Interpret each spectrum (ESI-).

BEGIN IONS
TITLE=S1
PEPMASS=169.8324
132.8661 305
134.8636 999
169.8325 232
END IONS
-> Likely inorganic or metal-containing ion. A better scan would help confirm this. RT = 0.9 min Collision energy 30.

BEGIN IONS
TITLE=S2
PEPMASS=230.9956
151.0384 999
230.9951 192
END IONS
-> Ion C8H7O6S-, likely [M-H]- of C8H8O6S; structure open. RT = 0.9 min Collision energy 30.
Candidates for C8H8O6S [M-H]-, with the chance of each: 0.12 2,4-Dihydroxyacetophenone 5-sulfate, CC(=O)c1ccc(O)cc1OS(=O)(=O)O; 0.03 2-(2,3-dihydroxyphenyl)ethenyl hydrogen sulfate, O=S(=O)(O)OC=Cc1cccc(O)c1O; 0.03 2-hydroxy-5-methoxycarbonylbenzenesulfonic acid, COC(=O)c1ccc(O)c(S(=O)(=O)O)c1; 0.82 other
Annotated peaks: 230.9951 C8H7O6S- precursor; 151.0384 C8H7O3- (loss of SO3)

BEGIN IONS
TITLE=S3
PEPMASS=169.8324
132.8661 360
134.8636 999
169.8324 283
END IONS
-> Likely inorganic or metal-containing ion. A better scan would help confirm this. RT = 0.9 min Collision energy 30.

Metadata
Organism or sample type: Homo sapiens
Mass spectrometer: Thermo Q Exactive Plus Orbitrap
Preparation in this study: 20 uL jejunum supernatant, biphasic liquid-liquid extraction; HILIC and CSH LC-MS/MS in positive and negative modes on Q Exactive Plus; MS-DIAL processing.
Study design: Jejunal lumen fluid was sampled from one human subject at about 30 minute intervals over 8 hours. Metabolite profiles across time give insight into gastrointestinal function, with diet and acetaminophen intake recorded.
Sample metadata: material: jejunum lumen supernatant; time: time point 10; method: HILIC, negative mode; factor: Time point 10
Data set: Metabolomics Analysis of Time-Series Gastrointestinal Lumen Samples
